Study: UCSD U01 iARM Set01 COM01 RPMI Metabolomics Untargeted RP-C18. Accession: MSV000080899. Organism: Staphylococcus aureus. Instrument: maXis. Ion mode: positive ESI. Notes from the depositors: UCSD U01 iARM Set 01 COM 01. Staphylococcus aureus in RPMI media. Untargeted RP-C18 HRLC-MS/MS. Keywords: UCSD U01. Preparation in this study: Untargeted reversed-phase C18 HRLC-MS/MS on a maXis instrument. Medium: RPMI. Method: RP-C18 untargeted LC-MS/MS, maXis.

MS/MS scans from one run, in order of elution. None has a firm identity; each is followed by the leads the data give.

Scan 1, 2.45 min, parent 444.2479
70.072 <16.9>, 86.102 <12.8>, 102.060 <3.8>, 130.055 <15.2>, 133.066 <7.6> = C9H9O+, 147.081 <51.7> = C10H11O+, 159.097 <3.5>, 169.138 <6.6>, 173.133 <27.0> = C13H17+, 185.169 <8.9>, 197.132 <3.6>, 201.127 <3.9>, 213.091 <15.7> = C14H13O2+, 227.107 <13.5> = C15H15O2+, 230.117 <72.2> = C14H16NO2+, 231.121 <8.8>, 244.133 <100.0> = C15H18NO2+, 245.136 <12.8>
Call: Ion C19H34N5O7+, likely [M+H]+ of C19H33N5O7; structure open. This scan alone may not settle the call.
Candidates for C19H33N5O7 [M+H]+, with the chance of each: 10% CCC(C)C(NC(=O)C(N)CO)C(=O)N1CCCC1C(=O)NC(CCC(N)=O)C(=O)O (in silico); 5% CC(C)CC(NC(=O)C(N)CO)C(=O)N1CCCC1C(=O)NC(CCC(N)=O)C(=O)O (in silico); 85% not listed

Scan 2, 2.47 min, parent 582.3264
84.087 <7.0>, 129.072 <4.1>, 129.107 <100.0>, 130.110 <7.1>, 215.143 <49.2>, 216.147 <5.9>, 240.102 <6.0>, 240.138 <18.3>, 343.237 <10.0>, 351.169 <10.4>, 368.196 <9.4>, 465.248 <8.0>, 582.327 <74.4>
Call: Ion C26H44N7O8+, likely [M+H]+ of C26H43N7O8; structure open.

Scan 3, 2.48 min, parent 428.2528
70.072 <11.5>, 86.103 <9.4>, 130.055 <13.7>, 147.081 <53.0> = C10H11O+, 148.085 <3.3>, 157.138 <15.6>, 183.154 <4.4>, 227.107 <12.2> = C15H15O2+, 244.133 <100.0>, 245.136 <11.5>
Call: Tentative composition C19H34N5O6+.
Candidates for C19H33N5O6 [M+H]+, with the chance of each: 9% CCC(C)C(NC(=O)C(C)N)C(=O)N1CCCC1C(=O)NC(CCC(N)=O)C(=O)O (in silico); 4% CC(C)CC(NC(=O)C(C)N)C(=O)N1CCCC1C(=O)NC(CCC(N)=O)C(=O)O (in silico); 87% not listed

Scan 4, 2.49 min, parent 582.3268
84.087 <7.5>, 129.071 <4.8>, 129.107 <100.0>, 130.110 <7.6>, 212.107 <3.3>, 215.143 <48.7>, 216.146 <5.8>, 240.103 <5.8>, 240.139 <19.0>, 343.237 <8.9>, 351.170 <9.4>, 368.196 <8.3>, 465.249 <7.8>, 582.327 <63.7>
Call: Ion C26H44N7O8+, likely [M+H]+ of C26H43N7O8; structure open.

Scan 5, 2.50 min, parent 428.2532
70.072 <9.5>, 86.103 <9.3>, 130.055 <12.9>, 147.081 <50.5> = C10H11O+, 148.085 <3.4>, 157.138 <15.2>, 227.107 <13.0> = C15H15O2+, 244.133 <100.0>, 245.136 <11.7>
Call: Tentative composition C19H34N5O6+.
Candidates for C19H33N5O6 [M+H]+, with the chance of each: 9% CCC(C)C(NC(=O)C(C)N)C(=O)N1CCCC1C(=O)NC(CCC(N)=O)C(=O)O (in silico); 4% CC(C)CC(NC(=O)C(C)N)C(=O)N1CCCC1C(=O)NC(CCC(N)=O)C(=O)O (in silico); 87% not listed

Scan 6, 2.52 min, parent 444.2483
70.072 <16.3>, 86.102 <11.0>, 130.055 <12.2>, 133.066 <5.0> = C9H9O+, 147.081 <48.9> = C10H11O+, 148.084 <3.0>, 173.133 <25.8> = C13H17+, 185.169 <5.7>, 213.092 <9.4> = C14H13O2+, 227.107 <11.9> = C15H15O2+, 230.118 <42.7> = C14H16NO2+, 231.121 <5.0>, 244.133 <100.0> = C15H18NO2+, 245.136 <12.7>
Call: Ion C19H34N5O7+, likely [M+H]+ of C19H33N5O7; structure open. This scan alone may not settle the call.
Candidates for C19H33N5O7 [M+H]+, with the chance of each: 11% CCC(C)C(NC(=O)C(N)CO)C(=O)N1CCCC1C(=O)NC(CCC(N)=O)C(=O)O (in silico); 6% CC(C)CC(NC(=O)C(N)CO)C(=O)N1CCCC1C(=O)NC(CCC(N)=O)C(=O)O (in silico); 83% not listed

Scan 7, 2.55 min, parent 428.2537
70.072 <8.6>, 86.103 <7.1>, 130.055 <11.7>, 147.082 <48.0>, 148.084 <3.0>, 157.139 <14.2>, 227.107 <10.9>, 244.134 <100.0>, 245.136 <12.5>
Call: Tentative composition C19H34N5O6+. Some main peaks are unassigned, so the spectrum may be mixed.

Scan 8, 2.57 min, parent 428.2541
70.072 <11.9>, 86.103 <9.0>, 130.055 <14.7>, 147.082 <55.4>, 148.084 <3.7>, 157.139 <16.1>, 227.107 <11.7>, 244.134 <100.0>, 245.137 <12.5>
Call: Tentative composition C19H34N5O6+. Some main peaks are unassigned, so the spectrum may be mixed.

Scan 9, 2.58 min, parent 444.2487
70.072 <25.5>, 86.103 <9.9>, 116.076 <18.8>, 130.055 <15.3>, 147.082 <53.6> = C10H11O+, 169.139 <73.5>, 170.142 <12.0>, 173.133 <30.5> = C13H17+, 197.133 <32.9> = C15H17+, 198.136 <7.4>, 201.128 <9.9> = C14H17O+, 227.107 <50.7> = C15H15O2+, 228.111 <9.3>, 229.122 <7.8> = C15H17O2+, 230.119 <11.5> = C14H16NO2+, 244.134 <100.0> = C15H18NO2+, 245.136 <13.1>, 326.175 <13.8>
Call: Ion C19H34N5O7+, likely [M+H]+ of C19H33N5O7; structure open. This scan alone may not settle the call.
Candidates for C19H33N5O7 [M+H]+, with the chance of each: 11% CCC(C)C(NC(=O)C(N)CO)C(=O)N1CCCC1C(=O)NC(CCC(N)=O)C(=O)O (in silico); 6% CC(C)CC(NC(=O)C(N)CO)C(=O)N1CCCC1C(=O)NC(CCC(N)=O)C(=O)O (in silico); 83% not listed

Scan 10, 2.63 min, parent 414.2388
70.072 <19.7>, 86.103 <13.2>, 116.076 <4.9>, 129.108 <5.7>, 130.055 <19.7>, 143.123 <21.2>, 147.082 <64.7> = C10H11O+, 148.084 <3.4>, 169.139 <3.4>, 183.154 <8.7>, 197.133 <3.9>, 211.149 <3.9>, 213.128 <18.4> = C15H17O+, 214.131 <5.9>, 227.108 <13.1> = C15H15O2+, 244.134 <100.0> = C15H18NO2+, 245.137 <11.4>, 316.192 <5.6>
Call: Ion C18H32N5O6+, likely [M+H]+ of C18H31N5O6; structure open. Class: Polypeptides. This scan alone may not settle the call.
Candidates for C18H31N5O6 [M+H]+, with the chance of each: 10% CCC(C)C(NC(=O)CN)C(=O)N1CCCC1C(=O)NC(CCC(N)=O)C(=O)O (in silico); 4% CC(C)CC(NC(=O)CN)C(=O)N1CCCC1C(=O)NC(CCC(N)=O)C(=O)O (in silico); 86% not listed

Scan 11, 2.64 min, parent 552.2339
70.072 <6.8>, 110.077 <12.8>, 136.081 <72.8>, 137.084 <6.8>, 159.082 <9.7>, 185.097 <4.3> = C13H13O+, 187.077 <7.0> = C12H11O2+, 203.108 <100.0> = C13H15O2+, 204.111 <10.2>, 213.092 <6.1> = C14H13O2+, 227.119 <11.8> = C14H15N2O+, 244.134 <11.5> = C15H18NO2+, 245.118 <12.5> = C15H17O3+, 261.129 <3.0>, 366.171 <7.7> = C22H24NO4+
Call: Ion C24H34N5O10+, likely [M+H]+ of C24H33N5O10; structure open. This scan alone may not settle the call.
Candidates for C24H33N5O10 [M+H]+, with the chance of each: 39% CC(NC(=O)C(N)CC(=O)O)C(=O)NC(Cc1ccc(O)cc1)C(=O)N1CCCC1C(=O)NC(CO)C(=O)O; 61% not listed

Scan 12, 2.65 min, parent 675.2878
70.072 <6.9>, 147.082 <6.0> = C10H11O+, 157.103 <8.7> = C12H13+, 185.097 <18.8> = C13H13O+, 217.087 <6.8> = C13H13O3+, 227.071 <6.2>, 233.133 <6.6>, 235.097 <21.6>, 244.134 <56.8> = C15H18NO2+, 245.082 <25.5>, 245.136 <6.5>, 314.140 <5.4>, 322.119 <7.8>, 332.150 <100.0>, 333.153 <16.3>, 407.204 <5.2>, 435.203 <5.7>, 504.250 <10.3>
Call: Ion C27H43N6O14+, likely [M+H]+ of C27H42N6O14; structure open. This scan alone may not settle the call.

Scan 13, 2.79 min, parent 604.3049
136.082 <47.7>, 169.139 <52.9>, 197.134 <71.5> = C15H17+, 203.108 <43.6> = C13H15O2+, 217.088 <24.3> = C13H13O3+, 227.108 <76.5> = C15H15O2+, 231.103 <31.6> = C14H15O3+, 233.134 <64.6> = C18H17+, 244.135 <73.1> = C15H18NO2+, 245.083 <40.5>, 261.129 <100.0> = C19H17O+, 326.177 <87.1> = C20H24NO3+, 346.131 <34.8> = C18H20NO6+, 360.198 <48.2>, 441.241 <30.6> = C25H33N2O5+, 489.241 <80.1>, 490.244 <21.4>, 604.305 <75.3> = C29H42N5O9+ precursor
Call: Tentatively beta-casochemotide-1, CC(C)C(NC(=O)C1CCCN1C(=O)C(N)Cc1ccc(O)cc1)C(=O)NC(CCC(=O)O)C(=O)N1CCCC1C(=O)O or a related isomer (C29H41N5O9, [M+H]+). Class: Polypeptides. This scan alone may not settle the call.
Candidates for C29H41N5O9 [M+H]+, with the chance of each: 64% beta-casochemotide-1, CC(C)C(NC(=O)C1CCCN1C(=O)C(N)Cc1ccc(O)cc1)C(=O)NC(CCC(=O)O)C(=O)N1CCCC1C(=O)O; 36% not listed

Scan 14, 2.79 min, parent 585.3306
70.073 <9.9>, 86.103 <11.8>, 131.124 <17.9>, 169.140 <9.1>, 197.134 <15.1>, 198.130 <9.5>, 199.114 <26.9>, 226.125 <41.3> = C15H16NO+, 227.109 <46.1>, 229.124 <20.0>, 242.156 <18.7> = C16H20NO+, 247.135 <10.7> = C15H19O3+, 325.193 <12.8>, 339.208 <12.5>, 344.188 <100.0> = C20H26NO4+, 345.191 <17.8>, 486.262 <29.0>, 585.332 <27.6> = C26H45N6O9+ precursor
Call: Tentative composition C26H45N6O9+. This scan alone may not settle the call.

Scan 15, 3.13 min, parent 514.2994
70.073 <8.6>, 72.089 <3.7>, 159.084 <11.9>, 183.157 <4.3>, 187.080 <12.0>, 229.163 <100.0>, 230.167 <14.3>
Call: Candidate ion formulas, none certain: C30H44NO4S+ (score 0.13, explains 76%). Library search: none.

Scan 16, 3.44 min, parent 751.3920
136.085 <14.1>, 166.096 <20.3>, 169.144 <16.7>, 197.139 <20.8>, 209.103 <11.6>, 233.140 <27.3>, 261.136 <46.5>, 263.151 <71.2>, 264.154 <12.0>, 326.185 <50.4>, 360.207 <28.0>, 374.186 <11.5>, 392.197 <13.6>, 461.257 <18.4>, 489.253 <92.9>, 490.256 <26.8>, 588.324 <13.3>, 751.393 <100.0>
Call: Candidate ion formulas, none certain: C40H55N4O10+ (score 0.11, explains 97%). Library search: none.

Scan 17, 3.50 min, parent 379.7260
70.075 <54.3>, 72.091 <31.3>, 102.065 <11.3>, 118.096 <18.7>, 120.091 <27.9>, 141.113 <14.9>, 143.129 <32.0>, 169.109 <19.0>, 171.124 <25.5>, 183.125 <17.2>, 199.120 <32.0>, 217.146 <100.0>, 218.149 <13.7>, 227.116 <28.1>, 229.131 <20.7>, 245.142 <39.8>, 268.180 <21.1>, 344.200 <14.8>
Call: No confident formula. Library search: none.

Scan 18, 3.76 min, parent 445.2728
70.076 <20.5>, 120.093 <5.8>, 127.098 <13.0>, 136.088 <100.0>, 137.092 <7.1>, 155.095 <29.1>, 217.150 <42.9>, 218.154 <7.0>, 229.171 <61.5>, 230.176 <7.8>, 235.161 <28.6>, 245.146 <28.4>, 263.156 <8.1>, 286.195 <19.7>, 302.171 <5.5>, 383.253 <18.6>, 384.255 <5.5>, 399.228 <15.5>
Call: Neutral losses: C2H6O to 399.228. Candidate ion formulas, none certain: C22H41N2O5S+ (score 0.08, explains 100%). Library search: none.

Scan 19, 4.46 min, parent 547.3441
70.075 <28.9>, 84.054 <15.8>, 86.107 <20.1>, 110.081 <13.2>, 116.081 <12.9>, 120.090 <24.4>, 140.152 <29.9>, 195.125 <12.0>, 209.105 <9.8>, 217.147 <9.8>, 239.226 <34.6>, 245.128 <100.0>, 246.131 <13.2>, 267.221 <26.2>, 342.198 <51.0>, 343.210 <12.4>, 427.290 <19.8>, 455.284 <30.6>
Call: No confident formula. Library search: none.

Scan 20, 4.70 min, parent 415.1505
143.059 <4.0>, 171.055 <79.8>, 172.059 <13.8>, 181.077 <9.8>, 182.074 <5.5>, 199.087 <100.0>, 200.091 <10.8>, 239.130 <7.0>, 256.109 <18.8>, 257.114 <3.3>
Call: Candidate ion formulas, none certain: C21H23N2O7+ (score 0.28, explains 93%). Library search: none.

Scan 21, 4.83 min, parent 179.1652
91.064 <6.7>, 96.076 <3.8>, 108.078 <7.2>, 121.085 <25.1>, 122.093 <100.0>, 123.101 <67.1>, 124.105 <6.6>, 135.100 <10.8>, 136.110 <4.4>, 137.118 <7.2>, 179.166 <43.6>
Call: No confident formula. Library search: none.

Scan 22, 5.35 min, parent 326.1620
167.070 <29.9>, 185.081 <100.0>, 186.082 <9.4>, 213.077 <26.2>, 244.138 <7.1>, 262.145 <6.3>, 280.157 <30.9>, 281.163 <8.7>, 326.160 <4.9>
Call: Neutral losses: CH2O2 to 280.157. Candidate ion formulas, none certain: C16H24NO6+ (score 0.83, explains 85%). If right, neutral C16H23NO6, [M+H]+. Under C16H24NO6+: main product ions: 280.157 C15H22NO4+, 262.145 C15H20NO3+, 213.077 C10H13O5+, 185.081 C9H13O4+, 167.070 C9H11O3+. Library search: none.

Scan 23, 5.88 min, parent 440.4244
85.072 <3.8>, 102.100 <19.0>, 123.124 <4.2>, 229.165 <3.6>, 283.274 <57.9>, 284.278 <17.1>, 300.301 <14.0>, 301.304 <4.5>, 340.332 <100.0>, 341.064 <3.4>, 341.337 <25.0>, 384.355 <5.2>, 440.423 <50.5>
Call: Candidate ion formulas, none certain: C26H54N3O2+ (score 0.09, explains 56%). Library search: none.

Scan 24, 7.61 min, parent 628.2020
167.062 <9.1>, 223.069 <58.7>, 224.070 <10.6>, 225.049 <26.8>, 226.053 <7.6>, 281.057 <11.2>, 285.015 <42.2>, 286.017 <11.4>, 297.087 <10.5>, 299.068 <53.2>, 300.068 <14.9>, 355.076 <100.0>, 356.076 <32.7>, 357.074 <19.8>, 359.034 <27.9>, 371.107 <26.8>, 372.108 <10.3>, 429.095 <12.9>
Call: Likely siloxane background ion. This scan alone may not settle the call.

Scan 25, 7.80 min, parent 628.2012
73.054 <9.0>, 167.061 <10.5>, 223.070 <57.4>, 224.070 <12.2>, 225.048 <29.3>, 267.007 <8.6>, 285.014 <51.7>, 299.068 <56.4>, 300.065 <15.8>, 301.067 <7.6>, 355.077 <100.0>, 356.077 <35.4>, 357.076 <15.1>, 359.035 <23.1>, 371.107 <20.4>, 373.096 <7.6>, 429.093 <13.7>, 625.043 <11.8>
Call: Likely siloxane background ion. This scan alone may not settle the call.
